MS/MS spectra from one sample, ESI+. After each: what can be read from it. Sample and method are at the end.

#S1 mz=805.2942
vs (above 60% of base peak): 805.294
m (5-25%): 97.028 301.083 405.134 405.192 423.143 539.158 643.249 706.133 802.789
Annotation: Low-mass fragments fit 97.028 C5H5O2+. It comes off at 116 s.

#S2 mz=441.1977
vs (above 60% of base peak): 97.028 [C5H5O2+] 143.070 [C7H11O3+] 203.092
s (25-60%): 221.103
m (5-25%): 85.027 103.038 [C4H7O3+] 109.029 117.054 [C5H9O3+] 173.081 [C8H13O4+] 185.083
Annotation: Best ion formula, uncertain: C18H33O12+. A better scan would help confirm this. Estimated probability 0.71. It comes off at 119 s.

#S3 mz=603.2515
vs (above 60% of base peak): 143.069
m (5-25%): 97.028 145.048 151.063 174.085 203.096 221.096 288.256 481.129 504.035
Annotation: Low-mass fragments fit 97.028 C5H5O2+. It comes off at 121 s.

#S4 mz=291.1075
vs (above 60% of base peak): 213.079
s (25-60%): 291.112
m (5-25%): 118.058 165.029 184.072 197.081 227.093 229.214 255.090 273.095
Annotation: Losses from the precursor: H2O to 273.095. It comes off at 131 s.

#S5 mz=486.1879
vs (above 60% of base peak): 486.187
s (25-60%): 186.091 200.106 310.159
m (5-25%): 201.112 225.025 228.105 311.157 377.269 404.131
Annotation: Best ion formula, uncertain: C24H28N3O8+. A better scan would help confirm this. It comes off at 140 s.

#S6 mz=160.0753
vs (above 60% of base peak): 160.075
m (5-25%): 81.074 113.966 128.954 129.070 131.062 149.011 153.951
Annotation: Best ion formula, uncertain: C10H10NO+. A better scan would help confirm this. It comes off at 148 s.

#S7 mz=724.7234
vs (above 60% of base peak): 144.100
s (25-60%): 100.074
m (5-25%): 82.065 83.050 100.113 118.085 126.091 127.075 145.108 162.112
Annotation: Low-mass fragments fit 162.112 C7H16NO3+, 145.108 C5H13N4O+, 127.075 C7H11O2+, 126.091 C7H12NO+, 82.065 C5H8N+. It comes off at 151 s.

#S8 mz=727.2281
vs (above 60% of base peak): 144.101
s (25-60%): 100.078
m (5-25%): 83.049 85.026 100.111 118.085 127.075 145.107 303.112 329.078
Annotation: Low-mass fragments fit 144.101 C7H14NO2+, 127.075 C7H11O2+, 100.111 C6H14N+, 83.049 C5H7O+. It comes off at 152 s.

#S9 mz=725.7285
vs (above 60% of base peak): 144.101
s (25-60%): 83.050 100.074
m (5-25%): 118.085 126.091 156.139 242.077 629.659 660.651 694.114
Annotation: Low-mass fragments fit 126.091 C7H12NO+. It comes off at 153 s.

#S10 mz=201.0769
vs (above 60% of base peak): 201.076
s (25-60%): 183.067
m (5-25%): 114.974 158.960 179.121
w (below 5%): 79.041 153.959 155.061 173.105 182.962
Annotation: Losses from the precursor: H2O to 183.067. Ranked ion formulas (unconfirmed): C10H9N4O+ 0.65. The first would be C10H8N4O as [M+H]+. It comes off at 154 s.

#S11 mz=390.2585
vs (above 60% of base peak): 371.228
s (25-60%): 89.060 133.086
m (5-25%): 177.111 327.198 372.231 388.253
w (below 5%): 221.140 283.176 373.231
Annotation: Low-mass fragments fit 133.086 C6H13O3+, 89.060 C4H9O2+. Commonly read as 133.086 (polyethylene glycol unit), 89.060 (polyethylene glycol unit), though other structures fit. It comes off at 162 s.

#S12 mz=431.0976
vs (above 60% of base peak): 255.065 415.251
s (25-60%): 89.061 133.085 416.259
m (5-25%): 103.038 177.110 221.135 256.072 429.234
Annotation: Losses from the precursor: C6H8O6 to 255.065. Low-mass fragments fit 133.085 C6H13O3+. Commonly read as 133.085 (polyethylene glycol unit), though other structures fit. It comes off at 171 s.

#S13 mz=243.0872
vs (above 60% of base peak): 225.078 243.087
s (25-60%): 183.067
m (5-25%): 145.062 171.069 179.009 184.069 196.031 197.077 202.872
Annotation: Ranked ion formulas (unconfirmed): C12H11N4O2+ 0.18. It comes off at 177 s.

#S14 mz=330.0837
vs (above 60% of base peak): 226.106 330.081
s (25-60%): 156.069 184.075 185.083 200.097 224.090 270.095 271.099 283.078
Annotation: No confident match or formula. It comes off at 186 s.

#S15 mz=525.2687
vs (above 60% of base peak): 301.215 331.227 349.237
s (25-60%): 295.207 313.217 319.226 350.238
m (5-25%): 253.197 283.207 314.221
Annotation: Best ion formula, uncertain: C27H41O10+. A better scan would help confirm this. It comes off at 223 s.

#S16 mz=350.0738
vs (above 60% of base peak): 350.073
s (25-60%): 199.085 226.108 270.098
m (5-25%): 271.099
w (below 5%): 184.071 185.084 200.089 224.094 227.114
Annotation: No annotation. It comes off at 227 s.

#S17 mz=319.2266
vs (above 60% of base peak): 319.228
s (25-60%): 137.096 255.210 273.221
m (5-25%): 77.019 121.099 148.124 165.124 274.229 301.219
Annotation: Composition C20H31O3+; not identified further. It comes off at 237 s.

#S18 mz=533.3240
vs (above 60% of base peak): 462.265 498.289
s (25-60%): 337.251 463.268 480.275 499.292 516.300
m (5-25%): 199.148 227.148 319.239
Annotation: [M+NH4]+ of C26H45NO7S; probably Taurocholic acid, CC(CCC(=O)NCCS(=O)(=O)O)C1CCC2C3C(O)CC4CC(O)CCC4(C)C3CC(O)C12C or a near isomer. It comes off at 240 s.

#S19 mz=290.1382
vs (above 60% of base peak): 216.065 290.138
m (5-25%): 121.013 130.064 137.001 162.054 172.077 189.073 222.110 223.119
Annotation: Ranked ion formulas (unconfirmed): C16H20NO4+ 0.20. It comes off at 242 s.

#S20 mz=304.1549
vs (above 60% of base peak): 304.154 [C17H22NO4+ precursor]
s (25-60%): 186.090 [C12H12NO+] 230.081 [C13H12NO3+]
m (5-25%): 158.060 [C10H8NO+] 184.074 248.091 [C13H14NO4+] 302.230
w (below 5%): 159.063 172.073 231.087
Annotation: Best ion formula, uncertain: C17H22NO4+. Estimated probability 0.74. It comes off at 253 s.

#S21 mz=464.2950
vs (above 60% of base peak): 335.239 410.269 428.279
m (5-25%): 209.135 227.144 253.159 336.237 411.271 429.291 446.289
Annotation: Unassigned. It comes off at 258 s.

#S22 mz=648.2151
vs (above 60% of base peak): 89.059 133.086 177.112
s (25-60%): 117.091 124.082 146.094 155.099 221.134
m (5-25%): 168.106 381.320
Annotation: Low-mass fragments fit 133.086 C6H13O3+, 117.091 C6H13O2+. Commonly read as 133.086 (polyethylene glycol unit), though other structures fit. It comes off at 272 s.

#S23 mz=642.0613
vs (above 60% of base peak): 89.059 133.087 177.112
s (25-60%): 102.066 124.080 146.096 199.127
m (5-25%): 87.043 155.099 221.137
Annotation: Low-mass fragments fit 146.096 C10H12N+, 102.066 C3H8N3O+, 89.059 C4H9O2+. Commonly read as 89.059 (polyethylene glycol unit), though other structures fit. It comes off at 273 s.

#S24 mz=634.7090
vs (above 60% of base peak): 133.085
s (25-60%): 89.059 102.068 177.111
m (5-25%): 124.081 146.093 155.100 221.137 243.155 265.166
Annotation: Low-mass fragments fit 133.085 C6H13O3+, 89.059 C4H9O2+. Commonly read as 133.085 (polyethylene glycol unit), 89.059 (polyethylene glycol unit), though other structures fit. It comes off at 273 s.

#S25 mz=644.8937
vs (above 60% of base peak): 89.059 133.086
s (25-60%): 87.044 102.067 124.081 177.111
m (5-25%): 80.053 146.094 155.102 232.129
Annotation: Low-mass fragments fit 133.086 C6H13O3+, 89.059 C4H9O2+, 87.044 C4H7O2+. Commonly read as 133.086 (polyethylene glycol unit), 89.059 (polyethylene glycol unit), though other structures fit. It comes off at 273 s.

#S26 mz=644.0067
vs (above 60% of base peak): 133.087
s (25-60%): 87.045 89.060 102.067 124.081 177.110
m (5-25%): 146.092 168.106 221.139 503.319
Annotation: Low-mass fragments fit 146.092 C5H12N3O2+. It comes off at 274 s.

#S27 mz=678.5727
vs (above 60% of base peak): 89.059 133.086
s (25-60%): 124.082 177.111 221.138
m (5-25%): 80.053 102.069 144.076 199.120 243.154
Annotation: Low-mass fragments fit 89.059 C4H9O2+. Commonly read as 89.059 (polyethylene glycol unit), though other structures fit. It comes off at 274 s.

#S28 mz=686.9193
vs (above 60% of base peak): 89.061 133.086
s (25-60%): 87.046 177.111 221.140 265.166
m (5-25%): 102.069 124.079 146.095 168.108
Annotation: Low-mass fragments fit 133.086 C6H13O3+. Commonly read as 133.086 (polyethylene glycol unit), though other structures fit. It comes off at 275 s.

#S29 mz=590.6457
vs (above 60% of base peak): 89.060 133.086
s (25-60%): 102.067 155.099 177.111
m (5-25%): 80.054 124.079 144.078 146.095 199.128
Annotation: Low-mass fragments fit 89.060 C4H9O2+. Commonly read as 89.060 (polyethylene glycol unit), though other structures fit. It comes off at 275 s.

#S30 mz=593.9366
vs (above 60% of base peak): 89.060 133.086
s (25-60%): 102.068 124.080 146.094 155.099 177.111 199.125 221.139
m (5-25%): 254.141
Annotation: Low-mass fragments fit 133.086 C6H13O3+, 89.060 C4H9O2+. Commonly read as 133.086 (polyethylene glycol unit), 89.060 (polyethylene glycol unit), though other structures fit. It comes off at 275 s.

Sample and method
Organism or sample type: Homo sapiens
Acquired on: maXis
Study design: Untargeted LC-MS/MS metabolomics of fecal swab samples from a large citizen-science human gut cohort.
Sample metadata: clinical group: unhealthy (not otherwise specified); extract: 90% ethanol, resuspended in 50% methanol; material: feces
Title: AmericanGut3K dataset
Accession: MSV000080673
